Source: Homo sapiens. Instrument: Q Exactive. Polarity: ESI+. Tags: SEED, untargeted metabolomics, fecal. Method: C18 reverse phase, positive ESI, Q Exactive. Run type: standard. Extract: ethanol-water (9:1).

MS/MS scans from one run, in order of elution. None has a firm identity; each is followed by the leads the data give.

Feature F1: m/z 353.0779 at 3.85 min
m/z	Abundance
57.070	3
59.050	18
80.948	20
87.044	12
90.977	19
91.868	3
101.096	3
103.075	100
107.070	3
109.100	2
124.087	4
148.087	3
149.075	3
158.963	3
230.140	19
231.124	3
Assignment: By mass alone: 103.075 C5H11O2+, 87.044 C4H7O2+, 59.050 C3H7O+. No confident formula. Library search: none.

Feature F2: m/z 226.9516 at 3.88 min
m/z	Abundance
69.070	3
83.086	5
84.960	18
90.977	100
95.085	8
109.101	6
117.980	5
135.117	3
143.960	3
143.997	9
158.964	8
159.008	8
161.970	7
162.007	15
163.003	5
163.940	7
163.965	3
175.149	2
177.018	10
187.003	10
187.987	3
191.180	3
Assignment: Probably not a sample metabolite as such: salt cluster ion, C3HO4F3Na3+.

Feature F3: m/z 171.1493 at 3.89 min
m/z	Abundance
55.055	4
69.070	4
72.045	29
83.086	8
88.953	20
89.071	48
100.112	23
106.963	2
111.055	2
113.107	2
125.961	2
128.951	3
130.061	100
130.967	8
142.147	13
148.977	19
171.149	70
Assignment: Ion C9H19N2O+, likely [M+H]+ of C9H18N2O; structure open.

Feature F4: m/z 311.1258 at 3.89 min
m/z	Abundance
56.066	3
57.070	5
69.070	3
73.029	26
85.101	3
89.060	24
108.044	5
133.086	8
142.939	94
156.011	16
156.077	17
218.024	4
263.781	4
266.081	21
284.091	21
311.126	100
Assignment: By mass alone: 156.077 C6H10N3O2+, 133.086 C6H13O3+, 89.060 C4H9O2+, 73.029 C3H5O2+. No confident formula. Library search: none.

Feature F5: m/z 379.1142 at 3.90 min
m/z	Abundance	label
56.970	3
57.070	3
59.050	15	C3H7O+
95.080	3
132.081	3
135.118	4	C10H15+
142.939	39
284.997	4
311.126	100
312.130	13
337.105	16	C18H18NaO5+ (loss of C2H2O)
Assignment: Tentative composition C20H20NaO6+. A better scan would help confirm this.

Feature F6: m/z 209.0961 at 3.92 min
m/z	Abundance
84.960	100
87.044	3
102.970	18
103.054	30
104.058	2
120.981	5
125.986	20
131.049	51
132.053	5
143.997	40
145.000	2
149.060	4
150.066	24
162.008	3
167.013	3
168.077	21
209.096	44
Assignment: Probably not a sample metabolite as such: calcium adduct ion, CaC9H17N2O+.

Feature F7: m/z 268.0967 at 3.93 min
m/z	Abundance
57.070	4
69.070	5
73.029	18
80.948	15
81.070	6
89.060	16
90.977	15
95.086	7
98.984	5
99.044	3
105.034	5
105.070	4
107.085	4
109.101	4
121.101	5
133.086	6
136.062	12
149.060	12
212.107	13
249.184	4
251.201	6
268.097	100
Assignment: Tentative composition C16H14NO3+. A better scan would help confirm this.

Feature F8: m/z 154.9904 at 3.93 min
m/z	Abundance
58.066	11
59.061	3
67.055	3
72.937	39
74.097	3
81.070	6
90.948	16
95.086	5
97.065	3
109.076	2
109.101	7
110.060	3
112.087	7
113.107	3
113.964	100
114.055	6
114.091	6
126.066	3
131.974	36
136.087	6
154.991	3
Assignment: Likely inorganic or metal-containing ion.
